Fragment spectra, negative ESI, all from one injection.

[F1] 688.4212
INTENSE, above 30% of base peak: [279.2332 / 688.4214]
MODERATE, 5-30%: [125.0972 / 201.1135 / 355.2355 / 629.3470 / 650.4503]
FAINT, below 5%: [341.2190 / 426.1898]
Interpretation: Ion formula probably C35H63NO10P-.
Fragment ions: 125.0972 C8H13O-; 201.1135 C10H17O4-; 279.2332 C18H31O2-; 426.1898 C17H33NO9P-; 629.3470 C32H54O10P- (loss of C3H9N); 688.4214 C35H63NO10P- precursor

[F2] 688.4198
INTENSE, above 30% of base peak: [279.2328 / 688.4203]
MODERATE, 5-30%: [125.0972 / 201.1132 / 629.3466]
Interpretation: Ion formula probably C35H63NO10P-.
Fragment ions: 125.0972 C8H13O-; 201.1132 C10H17O4-; 279.2328 C18H31O2-; 629.3466 C32H54O10P- (loss of C3H9N); 688.4203 C35H63NO10P- precursor

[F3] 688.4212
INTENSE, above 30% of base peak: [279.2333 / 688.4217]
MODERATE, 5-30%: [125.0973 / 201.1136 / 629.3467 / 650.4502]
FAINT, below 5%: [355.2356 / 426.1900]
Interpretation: Ion formula probably C35H63NO10P-.
Fragment ions: 125.0973 C8H13O-; 201.1136 C10H17O4-; 279.2333 C18H31O2-; 426.1900 C17H33NO9P-; 629.3467 C32H54O10P- (loss of C3H9N); 688.4217 C35H63NO10P- precursor

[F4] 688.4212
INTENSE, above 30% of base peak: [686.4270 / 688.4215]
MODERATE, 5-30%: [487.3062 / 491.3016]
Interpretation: Ion formula probably C35H63NO10P-. This scan alone may not settle the call.

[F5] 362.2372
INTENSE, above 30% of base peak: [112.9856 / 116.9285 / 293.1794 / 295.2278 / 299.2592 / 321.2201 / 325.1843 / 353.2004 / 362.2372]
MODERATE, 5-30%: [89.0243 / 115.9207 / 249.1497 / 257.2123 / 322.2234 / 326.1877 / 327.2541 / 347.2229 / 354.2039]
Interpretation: Low-mass fragments fit 89.0243 C3H5O3-. No confident formula. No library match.

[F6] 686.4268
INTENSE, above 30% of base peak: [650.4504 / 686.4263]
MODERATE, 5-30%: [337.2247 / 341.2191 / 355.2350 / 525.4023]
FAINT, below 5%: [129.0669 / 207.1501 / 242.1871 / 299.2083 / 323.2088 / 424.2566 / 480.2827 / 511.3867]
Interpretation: Likely formula C34H61N5O7 ([M+Cl]-, ion C34H61ClN5O7-). Likely class: Peptidomimetics.
Fragment ions: 129.0669 C5H9N2O2-; 207.1501 C12H19N2O-; 242.1871 C12H24N3O2-; 299.2083 C14H27N4O3-; 323.2088 C16H27N4O3-; 337.2247 C17H29N4O3-; 341.2191 C16H29N4O4-; 355.2350 C17H31N4O4-; 424.2566 C20H34N5O5-; 480.2827 C23H38N5O6-; 511.3867 C27H51N4O5-; 525.4023 C28H53N4O5-; 650.4504 C34H60N5O7- (loss of HCl); 686.4263 C34H61ClN5O7- precursor

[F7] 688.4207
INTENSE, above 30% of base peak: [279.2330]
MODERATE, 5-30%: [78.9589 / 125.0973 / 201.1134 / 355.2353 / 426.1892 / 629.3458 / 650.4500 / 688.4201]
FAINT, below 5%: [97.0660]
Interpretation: Ion formula probably C35H63NO10P-.
Fragment ions: 78.9589 O3P-; 97.0660 C6H9O-; 125.0973 C8H13O-; 201.1134 C10H17O4-; 279.2330 C18H31O2-; 426.1892 C17H33NO9P-; 629.3458 C32H54O10P- (loss of C3H9N); 688.4201 C35H63NO10P- precursor

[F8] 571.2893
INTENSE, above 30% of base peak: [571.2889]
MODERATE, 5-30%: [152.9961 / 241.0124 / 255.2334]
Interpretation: Tentatively the lipid LPI 16:0 (C25H49O12P, [M-H]-).
Fragment ions: 152.9961 C3H6O5P-; 241.0124 C6H10O8P-; 255.2334 C16H31O2-; 571.2889 C25H48O12P- precursor
